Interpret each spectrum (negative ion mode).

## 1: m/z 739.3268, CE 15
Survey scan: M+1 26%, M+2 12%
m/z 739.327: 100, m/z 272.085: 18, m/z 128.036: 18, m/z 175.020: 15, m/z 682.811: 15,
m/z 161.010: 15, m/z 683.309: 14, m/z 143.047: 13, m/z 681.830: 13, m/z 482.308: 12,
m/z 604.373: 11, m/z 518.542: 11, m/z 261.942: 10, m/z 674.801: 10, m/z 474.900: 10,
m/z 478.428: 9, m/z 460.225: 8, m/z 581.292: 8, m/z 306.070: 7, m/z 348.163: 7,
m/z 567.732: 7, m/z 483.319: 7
Likely multiply charged ion. This ion alone may not settle the call. Elutes at 584 s.

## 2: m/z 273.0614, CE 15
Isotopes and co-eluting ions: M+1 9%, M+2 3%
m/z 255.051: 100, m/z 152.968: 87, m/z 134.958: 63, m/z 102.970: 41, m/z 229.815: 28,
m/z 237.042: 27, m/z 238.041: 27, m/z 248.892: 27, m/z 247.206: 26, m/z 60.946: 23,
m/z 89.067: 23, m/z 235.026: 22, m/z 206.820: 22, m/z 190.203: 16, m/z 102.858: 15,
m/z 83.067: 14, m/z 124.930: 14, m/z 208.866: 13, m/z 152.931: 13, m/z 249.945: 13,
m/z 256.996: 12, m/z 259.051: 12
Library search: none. No confident formula. Mass differences fit H2O to 255.051, 2 H2O to 237.042. Elutes at 378 s.

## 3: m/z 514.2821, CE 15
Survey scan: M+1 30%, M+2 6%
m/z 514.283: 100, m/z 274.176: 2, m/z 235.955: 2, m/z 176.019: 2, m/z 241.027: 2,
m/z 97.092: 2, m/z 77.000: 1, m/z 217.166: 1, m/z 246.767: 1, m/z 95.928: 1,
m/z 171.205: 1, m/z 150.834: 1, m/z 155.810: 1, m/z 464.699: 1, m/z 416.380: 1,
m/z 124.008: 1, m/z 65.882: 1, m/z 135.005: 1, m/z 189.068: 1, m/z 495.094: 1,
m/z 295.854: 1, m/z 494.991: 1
Best ion formula, uncertain: C26H44NO7S-. Elutes at 619 s.

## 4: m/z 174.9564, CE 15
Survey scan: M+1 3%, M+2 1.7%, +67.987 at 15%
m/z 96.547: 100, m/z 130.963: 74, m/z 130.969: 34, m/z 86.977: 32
Best ion formula, uncertain: CH5O6P2-. This scan alone may not settle the call. Much of the strong signal is not assigned to this ion. Elutes at 190 s.

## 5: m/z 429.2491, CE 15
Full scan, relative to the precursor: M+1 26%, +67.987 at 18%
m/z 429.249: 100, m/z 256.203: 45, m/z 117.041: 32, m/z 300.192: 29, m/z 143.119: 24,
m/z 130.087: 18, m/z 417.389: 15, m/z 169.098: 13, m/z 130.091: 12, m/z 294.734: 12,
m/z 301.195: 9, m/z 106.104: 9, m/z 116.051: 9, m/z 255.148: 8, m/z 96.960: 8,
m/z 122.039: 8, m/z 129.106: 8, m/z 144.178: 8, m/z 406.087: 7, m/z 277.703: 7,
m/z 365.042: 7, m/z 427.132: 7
Best ion formula, uncertain: C23H33N4O4-. Elutes at 614 s.

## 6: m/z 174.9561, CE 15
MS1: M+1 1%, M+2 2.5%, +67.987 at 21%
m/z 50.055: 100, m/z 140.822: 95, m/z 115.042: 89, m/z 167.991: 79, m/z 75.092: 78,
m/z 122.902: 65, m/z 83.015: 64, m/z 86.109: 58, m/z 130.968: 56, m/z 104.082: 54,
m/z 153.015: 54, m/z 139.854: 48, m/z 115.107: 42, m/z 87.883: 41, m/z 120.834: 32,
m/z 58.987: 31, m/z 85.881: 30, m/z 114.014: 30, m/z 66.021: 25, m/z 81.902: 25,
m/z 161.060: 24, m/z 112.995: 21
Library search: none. No confident formula. Mass differences fit CO2 to 130.968. Elutes at 594 s.

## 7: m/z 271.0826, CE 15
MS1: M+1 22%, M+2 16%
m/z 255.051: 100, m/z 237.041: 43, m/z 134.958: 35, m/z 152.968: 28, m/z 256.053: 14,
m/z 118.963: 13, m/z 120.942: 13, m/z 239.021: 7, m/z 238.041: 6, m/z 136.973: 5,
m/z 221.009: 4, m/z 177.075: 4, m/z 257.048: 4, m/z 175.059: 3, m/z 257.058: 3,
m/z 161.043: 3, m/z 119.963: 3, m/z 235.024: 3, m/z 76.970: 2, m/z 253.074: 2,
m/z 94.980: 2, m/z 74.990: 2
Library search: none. Tentative formulas, best first: C13H19O2S2-, score 0.60. Top candidate: [M-H]- of C13H20O2S2. Elutes at 623 s.

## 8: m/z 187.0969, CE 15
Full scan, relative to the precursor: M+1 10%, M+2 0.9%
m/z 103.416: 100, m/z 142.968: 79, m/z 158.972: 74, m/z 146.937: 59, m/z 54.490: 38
The ion is C9H15O4-. Much of the strong signal is not assigned to this ion. Elutes at 603 s.

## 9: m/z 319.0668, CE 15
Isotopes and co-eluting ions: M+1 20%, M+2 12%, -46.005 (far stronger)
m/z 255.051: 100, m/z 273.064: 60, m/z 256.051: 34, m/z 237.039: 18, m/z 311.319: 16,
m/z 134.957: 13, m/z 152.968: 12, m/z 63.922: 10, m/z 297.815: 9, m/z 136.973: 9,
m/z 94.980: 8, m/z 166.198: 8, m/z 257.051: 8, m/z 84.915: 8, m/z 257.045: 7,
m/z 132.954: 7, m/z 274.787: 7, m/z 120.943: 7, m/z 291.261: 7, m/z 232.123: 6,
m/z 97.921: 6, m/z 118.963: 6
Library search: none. No confident formula. Mass differences fit CH2O2 to 273.064, CH2O2 + H2O to 255.051. Elutes at 588 s.

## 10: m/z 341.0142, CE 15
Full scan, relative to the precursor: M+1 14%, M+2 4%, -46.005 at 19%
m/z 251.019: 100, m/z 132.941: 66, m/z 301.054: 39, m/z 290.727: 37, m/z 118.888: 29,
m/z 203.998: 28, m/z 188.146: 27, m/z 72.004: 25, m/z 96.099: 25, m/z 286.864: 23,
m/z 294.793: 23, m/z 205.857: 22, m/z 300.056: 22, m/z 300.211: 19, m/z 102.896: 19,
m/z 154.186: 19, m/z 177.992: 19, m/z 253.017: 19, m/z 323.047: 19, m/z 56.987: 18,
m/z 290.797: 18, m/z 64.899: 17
Best ion formula, uncertain: C13H9O11-. This scan alone may not settle the call. Much of the strong signal is not assigned to this ion. Elutes at 584 s.

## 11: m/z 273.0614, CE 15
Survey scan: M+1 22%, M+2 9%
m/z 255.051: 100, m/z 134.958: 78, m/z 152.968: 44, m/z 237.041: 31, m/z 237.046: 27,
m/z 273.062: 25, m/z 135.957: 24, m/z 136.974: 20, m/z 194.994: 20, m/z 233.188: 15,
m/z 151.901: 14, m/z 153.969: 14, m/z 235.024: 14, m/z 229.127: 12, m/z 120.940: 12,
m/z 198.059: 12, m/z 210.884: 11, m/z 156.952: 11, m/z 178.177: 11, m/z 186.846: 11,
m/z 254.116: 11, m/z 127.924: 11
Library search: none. Tentative formulas, best first: C12H17O3S2-, score 0.40. Mass differences fit H2O to 255.051, 2 H2O to 237.041. Elutes at 486 s.

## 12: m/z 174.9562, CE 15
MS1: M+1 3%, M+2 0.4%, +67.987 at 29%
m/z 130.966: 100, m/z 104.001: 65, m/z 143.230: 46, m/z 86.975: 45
Best ion formula, uncertain: CH5O6P2-. Much of the strong signal is not assigned to this ion. Elutes at 472 s.

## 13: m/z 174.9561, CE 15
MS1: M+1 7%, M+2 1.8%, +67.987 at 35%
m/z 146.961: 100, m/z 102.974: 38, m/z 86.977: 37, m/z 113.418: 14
Best ion formula, uncertain: CH5O6P2-. Elutes at 519 s.

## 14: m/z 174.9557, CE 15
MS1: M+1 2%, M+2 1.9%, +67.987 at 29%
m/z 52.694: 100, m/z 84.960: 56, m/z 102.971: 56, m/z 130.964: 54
Best ion formula, uncertain: CH5O6P2-. This scan alone may not settle the call. Much of the strong signal is not assigned to this ion. Elutes at 317 s.

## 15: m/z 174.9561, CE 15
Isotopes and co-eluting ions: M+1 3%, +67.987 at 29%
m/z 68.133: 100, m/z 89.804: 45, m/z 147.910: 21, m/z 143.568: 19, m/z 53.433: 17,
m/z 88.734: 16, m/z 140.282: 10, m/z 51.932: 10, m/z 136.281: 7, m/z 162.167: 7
Best ion formula, uncertain: CH5O6P2-. Much of the strong signal is not assigned to this ion. Elutes at 244 s.

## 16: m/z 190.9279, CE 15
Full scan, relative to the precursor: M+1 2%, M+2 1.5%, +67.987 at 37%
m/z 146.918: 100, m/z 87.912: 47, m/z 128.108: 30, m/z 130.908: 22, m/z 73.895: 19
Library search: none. No confident formula. Mass differences fit C2H4O2 to 130.908. Elutes at 247 s.

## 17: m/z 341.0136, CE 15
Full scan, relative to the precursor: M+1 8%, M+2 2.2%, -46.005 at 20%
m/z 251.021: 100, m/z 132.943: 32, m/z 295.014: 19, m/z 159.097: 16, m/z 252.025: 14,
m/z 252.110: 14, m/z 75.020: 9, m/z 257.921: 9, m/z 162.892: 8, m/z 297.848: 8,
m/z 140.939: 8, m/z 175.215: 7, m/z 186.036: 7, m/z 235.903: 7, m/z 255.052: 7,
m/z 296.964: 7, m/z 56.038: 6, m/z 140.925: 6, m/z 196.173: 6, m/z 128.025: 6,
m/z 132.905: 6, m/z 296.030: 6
Best ion formula, uncertain: C13H9O11-. Elutes at 532 s.

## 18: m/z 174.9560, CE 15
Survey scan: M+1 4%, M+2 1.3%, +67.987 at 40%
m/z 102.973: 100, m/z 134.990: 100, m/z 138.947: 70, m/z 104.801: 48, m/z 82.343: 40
Best ion formula, uncertain: CH5O6P2-. Much of the strong signal is not assigned to this ion. Elutes at 411 s.

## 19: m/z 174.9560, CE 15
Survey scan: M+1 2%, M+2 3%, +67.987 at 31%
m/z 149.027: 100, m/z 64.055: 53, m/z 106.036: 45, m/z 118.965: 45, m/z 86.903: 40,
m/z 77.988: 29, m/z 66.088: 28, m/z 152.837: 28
Best ion formula, uncertain: CH5O6P2-. Much of the strong signal is not assigned to this ion. Elutes at 375 s.

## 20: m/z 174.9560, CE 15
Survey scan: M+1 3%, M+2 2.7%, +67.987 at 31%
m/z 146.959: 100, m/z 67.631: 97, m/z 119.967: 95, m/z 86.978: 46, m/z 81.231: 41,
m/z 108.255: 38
Best ion formula, uncertain: CH5O6P2-. Much of the strong signal is not assigned to this ion. Elutes at 281 s.

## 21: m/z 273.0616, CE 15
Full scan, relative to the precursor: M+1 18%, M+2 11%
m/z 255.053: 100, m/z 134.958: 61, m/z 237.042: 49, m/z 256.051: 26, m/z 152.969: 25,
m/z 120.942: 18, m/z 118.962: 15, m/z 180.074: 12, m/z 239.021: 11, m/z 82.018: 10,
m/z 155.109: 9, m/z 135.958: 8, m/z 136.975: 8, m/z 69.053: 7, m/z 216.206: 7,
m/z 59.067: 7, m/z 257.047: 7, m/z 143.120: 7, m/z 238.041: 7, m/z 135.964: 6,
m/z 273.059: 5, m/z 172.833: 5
Best ion formula, uncertain: C12H17O3S2-. Elutes at 587 s.

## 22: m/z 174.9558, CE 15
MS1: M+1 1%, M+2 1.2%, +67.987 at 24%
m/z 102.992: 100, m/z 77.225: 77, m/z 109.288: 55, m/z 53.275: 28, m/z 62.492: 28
Best ion formula, uncertain: CH5O6P2-. This scan alone may not settle the call. Much of the strong signal is not assigned to this ion. Elutes at 541 s.

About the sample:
MS platform: Waters SYNAPT G2-S
